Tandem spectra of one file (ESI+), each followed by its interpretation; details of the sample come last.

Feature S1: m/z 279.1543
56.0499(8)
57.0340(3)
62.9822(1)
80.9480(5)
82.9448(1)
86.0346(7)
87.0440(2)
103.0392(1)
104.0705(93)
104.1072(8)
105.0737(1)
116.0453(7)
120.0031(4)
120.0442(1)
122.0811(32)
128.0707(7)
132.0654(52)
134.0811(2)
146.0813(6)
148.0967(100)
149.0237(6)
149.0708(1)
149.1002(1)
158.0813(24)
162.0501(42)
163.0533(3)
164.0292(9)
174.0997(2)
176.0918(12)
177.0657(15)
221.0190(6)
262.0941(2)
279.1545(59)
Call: C11H23N2O6+; most likely C11H22N2O6 as [M+H]+. No structure assigned. Observed at 0.3 min.

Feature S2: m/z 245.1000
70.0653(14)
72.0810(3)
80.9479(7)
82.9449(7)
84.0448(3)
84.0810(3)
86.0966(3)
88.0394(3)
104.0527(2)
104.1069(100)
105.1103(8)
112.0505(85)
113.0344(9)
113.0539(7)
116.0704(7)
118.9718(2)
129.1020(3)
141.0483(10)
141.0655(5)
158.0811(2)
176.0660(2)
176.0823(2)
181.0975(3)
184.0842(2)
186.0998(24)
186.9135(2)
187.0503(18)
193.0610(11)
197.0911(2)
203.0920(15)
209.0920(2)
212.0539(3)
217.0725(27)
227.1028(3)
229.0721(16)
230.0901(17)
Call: Small ions: 113.0344 C4H5N2O2+, 112.0505 C4H6N3O+, 70.0653 C4H8N+. No formula scored well. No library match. Observed at 0.3 min.

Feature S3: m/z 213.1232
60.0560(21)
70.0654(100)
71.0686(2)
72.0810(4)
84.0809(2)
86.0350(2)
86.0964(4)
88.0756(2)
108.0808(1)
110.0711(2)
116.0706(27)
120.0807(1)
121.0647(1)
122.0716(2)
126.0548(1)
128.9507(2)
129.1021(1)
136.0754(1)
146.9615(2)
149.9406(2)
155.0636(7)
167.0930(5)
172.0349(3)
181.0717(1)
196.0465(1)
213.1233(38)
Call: Likely Pro-Pro, O=C(O)C1CCCN1C(=O)C1CCCN1 or a close isomer (C10H16N2O3, [M+H]+). Observed at 0.4 min.
Candidates for C10H16N2O3 [M+H]+, with the chance of each: Pro-Pro, O=C(O)C1CCCN1C(=O)C1CCCN1, p=74%; something else, p=26%

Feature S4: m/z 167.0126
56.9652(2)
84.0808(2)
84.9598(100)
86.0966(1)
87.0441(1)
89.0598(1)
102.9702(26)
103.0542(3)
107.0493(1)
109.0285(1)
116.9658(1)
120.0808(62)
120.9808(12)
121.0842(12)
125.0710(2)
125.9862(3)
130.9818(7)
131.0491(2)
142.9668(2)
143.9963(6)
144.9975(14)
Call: Likely calcium adduct ion: CaC5H7N2O2+. Observed at 0.4 min.

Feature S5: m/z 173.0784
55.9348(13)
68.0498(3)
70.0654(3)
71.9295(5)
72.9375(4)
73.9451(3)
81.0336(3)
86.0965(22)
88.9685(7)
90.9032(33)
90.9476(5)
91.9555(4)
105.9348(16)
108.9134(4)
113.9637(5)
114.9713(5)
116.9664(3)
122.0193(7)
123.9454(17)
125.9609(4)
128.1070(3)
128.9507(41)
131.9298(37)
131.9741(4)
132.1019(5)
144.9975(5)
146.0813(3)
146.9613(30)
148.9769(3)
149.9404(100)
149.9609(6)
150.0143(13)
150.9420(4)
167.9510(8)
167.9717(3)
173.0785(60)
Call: Reads as inorganic or metal-containing ion. Observed at 0.4 min.

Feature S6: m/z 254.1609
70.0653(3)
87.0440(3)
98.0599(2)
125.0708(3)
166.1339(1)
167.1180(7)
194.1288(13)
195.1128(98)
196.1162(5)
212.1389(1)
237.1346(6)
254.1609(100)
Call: [M+H]+ of C11H19N5O2; a weak lead is Verpacamide A, NC(N)=NCCCC1NC(=O)C2CCCN2C1=O or something close to it. Likely class: Carboxylic acids and derivatives. Observed at 0.4 min.
Candidates for C11H19N5O2 [M+H]+, with the chance of each: Verpacamide A, NC(N)=NCCCC1NC(=O)C2CCCN2C1=O, p=60%; something else, p=40%

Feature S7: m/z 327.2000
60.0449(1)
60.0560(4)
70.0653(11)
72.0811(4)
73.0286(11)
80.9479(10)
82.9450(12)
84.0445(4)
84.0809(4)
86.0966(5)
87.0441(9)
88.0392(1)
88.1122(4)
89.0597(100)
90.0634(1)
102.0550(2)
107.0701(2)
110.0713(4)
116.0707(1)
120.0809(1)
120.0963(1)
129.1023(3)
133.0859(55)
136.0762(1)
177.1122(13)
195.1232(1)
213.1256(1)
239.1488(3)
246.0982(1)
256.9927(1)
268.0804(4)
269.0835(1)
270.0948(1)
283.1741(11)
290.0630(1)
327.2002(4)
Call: Small ions: 89.0597 C4H9O2+, 73.0286 C3H5O2+, 70.0653 C4H8N+. Commonly read as 89.0597 (polyethylene glycol unit), though other structures fit. No formula scored well. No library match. Observed at 0.5 min.

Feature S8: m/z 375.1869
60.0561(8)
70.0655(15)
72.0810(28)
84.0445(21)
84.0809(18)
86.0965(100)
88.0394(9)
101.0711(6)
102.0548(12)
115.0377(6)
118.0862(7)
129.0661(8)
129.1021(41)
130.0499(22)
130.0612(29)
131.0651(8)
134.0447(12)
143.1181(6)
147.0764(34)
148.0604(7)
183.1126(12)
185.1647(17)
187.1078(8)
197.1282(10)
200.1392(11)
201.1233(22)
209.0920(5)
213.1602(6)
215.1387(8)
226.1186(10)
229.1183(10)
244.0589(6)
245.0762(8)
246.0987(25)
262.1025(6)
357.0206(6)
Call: [M+H]+ of C15H26N4O7; a weak lead is Leu-Asp-Gln, CC(C)CC(N)C(=O)NC(CC(=O)O)C(=O)NC(CCC(N)=O)C(=O)O or something close to it. Observed at 0.5 min.
Candidates for C15H26N4O7 [M+H]+, with the chance of each: Leu-Asp-Gln, CC(C)CC(N)C(=O)NC(CC(=O)O)C(=O)NC(CCC(N)=O)C(=O)O, p=16%; something else, p=84%

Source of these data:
Source given for the study: environmental samples
MS platform: Q Exactive
Preparation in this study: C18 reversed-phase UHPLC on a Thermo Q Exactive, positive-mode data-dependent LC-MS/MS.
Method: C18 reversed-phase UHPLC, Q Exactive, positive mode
Dataset: EMP 500 Metabolomics
